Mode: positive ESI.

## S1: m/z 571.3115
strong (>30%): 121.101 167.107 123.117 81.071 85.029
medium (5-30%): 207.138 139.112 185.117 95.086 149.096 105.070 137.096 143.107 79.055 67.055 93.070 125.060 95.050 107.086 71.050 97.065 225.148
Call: Tentative composition C29H47O11+. Estimated probability 0.53. Collision energy 27.5.
Assigned peaks: m/z 225.148 C13H21O3+; m/z 207.138 C13H19O2+; m/z 185.117 C10H17O3+; m/z 167.107 C10H15O2+; m/z 149.096 C10H13O+; m/z 143.107 C8H15O2+; m/z 139.112 C9H15O+; m/z 137.096 C9H13O+; m/z 125.060 C7H9O2+; m/z 123.117 C9H15+; m/z 121.101 C9H13+; m/z 107.086 C8H11+; m/z 105.070 C8H9+; m/z 97.065 C6H9O+; m/z 95.086 C7H11+; m/z 95.050 C6H7O+; m/z 93.070 C7H9+; m/z 85.029 C4H5O2+; m/z 81.071 C6H9+; m/z 79.055 C6H7+; m/z 71.050 C4H7O+; m/z 67.055 C5H7+

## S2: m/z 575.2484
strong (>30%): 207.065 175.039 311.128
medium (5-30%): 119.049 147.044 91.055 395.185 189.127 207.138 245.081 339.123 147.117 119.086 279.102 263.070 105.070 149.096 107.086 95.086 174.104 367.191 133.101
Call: Formula candidates: C30H39O11+ 0.87. Under C30H39O11+: fragments: 395.185 C24H27O5+, 367.191 C23H27O4+, 339.123 C20H19O5+, 311.128 C19H19O4+, 279.102 C18H15O3+, 263.070 C17H11O3+, 245.081 C14H13O4+, 207.138 C13H19O2+, 207.065 C11H11O4+, 189.127 C13H17O+, 175.039 C10H7O3+, 149.096 C10H13O+, 147.117 C11H15+, 147.044 C9H7O2+, 133.101 C10H13+, 119.086 C9H11+, 119.049 C8H7O+, 107.086 C8H11+, 105.070 C8H9+, 95.086 C7H11+, 91.055 C7H7+. Precursor loses C6H12O6 to 395.185. Collision energy 27.5.

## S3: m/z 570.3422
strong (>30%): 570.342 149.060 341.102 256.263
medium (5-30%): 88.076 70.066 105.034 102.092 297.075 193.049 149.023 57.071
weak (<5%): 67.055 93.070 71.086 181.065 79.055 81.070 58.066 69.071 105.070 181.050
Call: Formula candidates: C33H48NO7+ 0.75. Under C33H48NO7+: peaks explained: 341.102 C19H17O6+, 297.075 C17H13O5+, 256.263 C16H34NO+, 193.049 C10H9O4+, 149.060 C9H9O2+, 149.023 C8H5O3+, 105.034 C7H5O+, 102.092 C5H12NO+, 93.070 C7H9+, 88.076 C4H10NO+, 70.066 C4H8N+, 67.055 C5H7+, 57.071 C4H9+. Collision energy 27.5.

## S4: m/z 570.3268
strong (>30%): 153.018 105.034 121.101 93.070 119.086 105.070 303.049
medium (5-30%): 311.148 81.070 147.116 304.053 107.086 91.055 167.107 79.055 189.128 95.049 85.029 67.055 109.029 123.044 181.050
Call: Tentative composition C29H48NO10+. Estimated probability 0.55. Collision energy 27.5.
Assigned peaks: m/z 303.049 C15H11O7+; m/z 189.128 C13H17O+; m/z 181.050 C9H9O4+; m/z 167.107 C10H15O2+; m/z 153.018 C7H5O4+; m/z 147.116 C11H15+; m/z 123.044 C7H7O2+; m/z 121.101 C9H13+; m/z 119.086 C9H11+; m/z 109.029 C6H5O2+; m/z 107.086 C8H11+; m/z 105.070 C8H9+; m/z 105.034 C7H5O+; m/z 95.049 C6H7O+; m/z 93.070 C7H9+; m/z 91.055 C7H7+; m/z 85.029 C4H5O2+; m/z 81.070 C6H9+; m/z 79.055 C6H7+; m/z 67.055 C5H7+

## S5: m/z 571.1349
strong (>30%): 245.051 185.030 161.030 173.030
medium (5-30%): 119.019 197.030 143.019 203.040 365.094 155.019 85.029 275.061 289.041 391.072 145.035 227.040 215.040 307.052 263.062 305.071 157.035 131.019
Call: Precursor loses C6H12O6 to 391.072. Collision energy 27.5.

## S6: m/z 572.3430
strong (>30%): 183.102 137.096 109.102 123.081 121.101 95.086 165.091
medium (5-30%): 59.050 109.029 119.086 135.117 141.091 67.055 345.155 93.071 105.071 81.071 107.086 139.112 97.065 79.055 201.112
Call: Formula candidates: C29H50NO10+ 0.69. Under C29H50NO10+: fragment formulas: 345.155 C16H25O8+, 201.112 C10H17O4+, 183.102 C10H15O3+, 165.091 C10H13O2+, 141.091 C8H13O2+, 139.112 C9H15O+, 137.096 C9H13O+, 135.117 C10H15+, 123.081 C8H11O+, 121.101 C9H13+, 119.086 C9H11+, 109.102 C8H13+, 109.029 C6H5O2+, 107.086 C8H11+, 105.071 C8H9+, 97.065 C6H9O+, 95.086 C7H11+, 93.071 C7H9+, 81.071 C6H9+, 79.055 C6H7+, 67.055 C5H7+, 59.050 C3H7O+. Collision energy 27.5.

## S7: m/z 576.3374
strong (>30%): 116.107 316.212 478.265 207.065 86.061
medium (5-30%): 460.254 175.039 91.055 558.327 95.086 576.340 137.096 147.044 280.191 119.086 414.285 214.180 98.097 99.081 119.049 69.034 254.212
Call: Tentative composition C28H50NO11+. Estimated probability 0.81. Collision energy 27.5.
Assigned peaks: m/z 576.340 precursor; m/z 558.327 C28H48NO10+ (H2O lost); m/z 478.265 C22H40NO10+ (C6H10O lost); m/z 460.254 C22H38NO9+; m/z 414.285 C22H40NO6+; m/z 316.212 C16H30NO5+; m/z 280.191 C16H26NO3+; m/z 254.212 C15H28NO2+; m/z 214.180 C12H24NO2+; m/z 207.065 C11H11O4+; m/z 175.039 C10H7O3+; m/z 147.044 C9H7O2+; m/z 137.096 C9H13O+; m/z 119.086 C9H11+; m/z 119.049 C8H7O+; m/z 116.107 C6H14NO+; m/z 99.081 C6H11O+; m/z 98.097 C6H12N+; m/z 95.086 C7H11+; m/z 91.055 C7H7+; m/z 86.061 C4H8NO+; m/z 69.034 C4H5O+

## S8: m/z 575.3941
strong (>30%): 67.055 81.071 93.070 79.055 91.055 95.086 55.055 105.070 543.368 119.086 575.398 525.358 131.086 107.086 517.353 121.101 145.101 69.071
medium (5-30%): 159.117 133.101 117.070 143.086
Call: C34H55O7+; most likely C34H54O7 as [M+H]+. No structure assigned. Estimated probability 0.76. Collision energy 27.5.
Assigned peaks: m/z 575.398 precursor; m/z 543.368 C33H51O6+ (CH4O lost); m/z 525.358 C33H49O5+ (CH6O2 lost); m/z 517.353 C31H49O6+ (C3H6O lost); m/z 159.117 C12H15+; m/z 145.101 C11H13+; m/z 143.086 C11H11+; m/z 133.101 C10H13+; m/z 131.086 C10H11+; m/z 121.101 C9H13+; m/z 119.086 C9H11+; m/z 117.070 C9H9+; m/z 107.086 C8H11+; m/z 105.070 C8H9+; m/z 95.086 C7H11+; m/z 93.070 C7H9+; m/z 91.055 C7H7+; m/z 81.071 C6H9+; m/z 79.055 C6H7+; m/z 69.071 C5H9+; m/z 67.055 C5H7+; m/z 55.055 C4H7+

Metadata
Species named by the depositors: Carya illinoinensis
MS platform: Q Exactive
Title: Reference metabolome of Carya illinoinensis, several tissues, redundant spectra removed
